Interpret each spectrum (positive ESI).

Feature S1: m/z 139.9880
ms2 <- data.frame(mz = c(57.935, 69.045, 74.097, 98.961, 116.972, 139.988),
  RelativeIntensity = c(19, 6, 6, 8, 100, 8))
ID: Likely inorganic or metal-containing ion. This scan alone may not settle the call. It comes off at 625 s.

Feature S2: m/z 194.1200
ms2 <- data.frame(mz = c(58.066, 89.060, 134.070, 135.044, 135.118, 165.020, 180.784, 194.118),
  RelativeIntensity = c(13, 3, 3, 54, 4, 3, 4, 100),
  label = c("C3H8N+", NA, NA, "C8H7O2+", "C10H15+", NA, NA, "precursor"))
ID: Likely formula C11H15NO2 ([M+H]+, ion C11H16NO2+). It comes off at 625 s.
Chance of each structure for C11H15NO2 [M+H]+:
  Butyl 4-aminobenzoate, CCCCOC(=O)c1ccc(N)cc1 0.20
  pentyl pyridine-4-carboxylate, CCCCCOC(=O)c1ccncc1 0.04
  not listed 0.76

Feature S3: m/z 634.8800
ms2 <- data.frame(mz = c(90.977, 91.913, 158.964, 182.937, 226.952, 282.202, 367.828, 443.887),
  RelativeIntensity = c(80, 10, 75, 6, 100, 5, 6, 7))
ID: Likely inorganic or metal-containing ion. It comes off at 627 s.

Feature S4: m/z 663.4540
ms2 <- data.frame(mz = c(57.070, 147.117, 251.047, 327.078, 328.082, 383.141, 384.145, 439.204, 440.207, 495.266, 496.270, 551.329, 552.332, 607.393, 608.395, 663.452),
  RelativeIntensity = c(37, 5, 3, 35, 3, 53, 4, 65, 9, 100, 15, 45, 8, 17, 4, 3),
  label = c("C4H9+ (*C(C)(C)C)", "C11H15+", NA, "C18H16O4P+", NA, "C22H24O4P+", NA, "C26H32O4P+", NA, "C30H40O4P+", NA, "C34H48O4P+", NA, "C38H56O4P+", NA, "precursor"))
ID: [M+H]+ of C42H63O4P, probably Tris(2,4-di-tert-butylphenyl)phosphate, CC(C)(C)c1ccc(OP(=O)(Oc2ccc(C(C)(C)C)cc2C(C)(C)C)Oc2ccc(C(C)(C)C)cc2C(C)(C)C)c(C(C)(C)C)c1. Likely class: Organic phosphoric acids and derivatives. It comes off at 637 s.
Chance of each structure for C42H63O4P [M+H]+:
  Tris(2,4-di-tert-butylphenyl)phosphate, CC(C)(C)c1ccc(OP(=O)(Oc2ccc(C(C)(C)C)cc2C(C)(C)C)Oc2ccc(C(C)(C)C)cc2C(C)(C)C)c(C(C)(C)C)c1 0.82
  not listed 0.18

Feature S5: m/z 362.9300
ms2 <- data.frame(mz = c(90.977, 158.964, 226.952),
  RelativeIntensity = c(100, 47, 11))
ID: Probably not a sample metabolite as such: salt cluster ion, C2H9O10SNa6+. It comes off at 637 s.

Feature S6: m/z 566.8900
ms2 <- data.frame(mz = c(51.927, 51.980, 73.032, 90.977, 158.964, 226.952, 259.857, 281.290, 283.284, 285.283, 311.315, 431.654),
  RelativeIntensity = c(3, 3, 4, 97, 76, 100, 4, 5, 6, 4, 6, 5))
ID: Likely inorganic or metal-containing ion. It comes off at 639 s.

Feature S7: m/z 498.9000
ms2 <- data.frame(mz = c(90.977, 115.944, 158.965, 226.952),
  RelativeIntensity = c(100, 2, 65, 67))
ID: Probably not a sample metabolite as such: salt cluster ion, C7H3O10F6Na6+. It comes off at 643 s.

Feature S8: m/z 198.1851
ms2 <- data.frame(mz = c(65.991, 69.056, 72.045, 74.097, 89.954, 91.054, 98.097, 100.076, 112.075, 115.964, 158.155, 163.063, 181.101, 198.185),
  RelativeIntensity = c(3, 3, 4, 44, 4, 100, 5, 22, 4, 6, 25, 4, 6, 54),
  label = c(NA, NA, NA, "C4H12N+", NA, "C7H7+", "C6H12N+", "C5H10NO+", NA, NA, "C9H20NO+", NA, NA, "precursor"))
ID: Likely formula C12H23NO ([M+H]+, ion C12H24NO+). It comes off at 647 s.

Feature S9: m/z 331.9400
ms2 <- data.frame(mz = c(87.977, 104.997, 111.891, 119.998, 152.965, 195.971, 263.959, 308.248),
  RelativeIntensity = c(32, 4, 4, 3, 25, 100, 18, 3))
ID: Likely inorganic or metal-containing ion. It comes off at 652 s.

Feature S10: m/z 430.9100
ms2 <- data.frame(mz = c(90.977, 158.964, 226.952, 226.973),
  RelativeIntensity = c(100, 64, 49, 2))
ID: Likely inorganic or metal-containing ion. It comes off at 654 s.

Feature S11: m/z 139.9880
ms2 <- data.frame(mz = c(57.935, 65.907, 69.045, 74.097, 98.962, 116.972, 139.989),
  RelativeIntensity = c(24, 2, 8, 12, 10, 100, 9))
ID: Likely inorganic or metal-containing ion. This scan alone may not settle the call. It comes off at 655 s.

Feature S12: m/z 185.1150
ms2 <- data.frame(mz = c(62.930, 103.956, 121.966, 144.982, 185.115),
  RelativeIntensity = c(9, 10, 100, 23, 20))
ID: Likely inorganic or metal-containing ion. It comes off at 655 s.

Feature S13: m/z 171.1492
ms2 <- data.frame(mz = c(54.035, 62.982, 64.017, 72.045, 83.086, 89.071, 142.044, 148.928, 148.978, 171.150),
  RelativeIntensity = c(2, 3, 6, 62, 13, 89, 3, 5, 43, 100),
  label = c(NA, NA, NA, "C3H6NO+", "C6H11+", "C3H9N2O+", NA, NA, NA, "precursor"))
ID: Likely formula C9H18N2O ([M+H]+, ion C9H19N2O+). It comes off at 662 s.
Chance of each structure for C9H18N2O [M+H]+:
  3-Cyclohexyl-1,1-dimethylurea, CN(C)C(=O)NC1CCCCC1 0.27
  not listed 0.73

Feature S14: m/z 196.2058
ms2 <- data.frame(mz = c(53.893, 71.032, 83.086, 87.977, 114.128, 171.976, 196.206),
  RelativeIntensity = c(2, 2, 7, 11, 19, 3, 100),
  label = c(NA, NA, "C6H11+", NA, "C7H16N+", NA, "precursor"))
ID: Tentatively N,N-Dicyclohexylmethylamine, CN(C1CCCCC1)C1CCCCC1 (C13H25N, [M+H]+). Likely class: Organonitrogen compounds. This scan alone may not settle the call. It comes off at 665 s.
Chance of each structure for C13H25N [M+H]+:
  N,N-Dicyclohexylmethylamine, CN(C1CCCCC1)C1CCCCC1 0.56
  N-hept-6-enylcyclohexanamine, C=CCCCCCNC1CCCCC1 0.07
  not listed 0.37

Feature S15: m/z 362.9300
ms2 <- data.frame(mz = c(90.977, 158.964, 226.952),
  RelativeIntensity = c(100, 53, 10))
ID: Probably not a sample metabolite as such: salt cluster ion, C2H9O10SNa6+. It comes off at 667 s.

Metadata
Sample origin: Rattus norvegicus
Instrument: Q Exactive
Study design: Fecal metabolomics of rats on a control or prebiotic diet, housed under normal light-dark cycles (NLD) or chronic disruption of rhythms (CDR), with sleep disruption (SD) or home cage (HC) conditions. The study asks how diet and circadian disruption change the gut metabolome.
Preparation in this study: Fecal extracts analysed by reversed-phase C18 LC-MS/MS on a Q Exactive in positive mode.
Sample metadata: setting: normal light-dark cycle; material: feces; treatment: prebiotic diet
Study: ONR Primary - Rat - fecal
Tags: ONR, Stool, metabolomics, sleep, GNPS
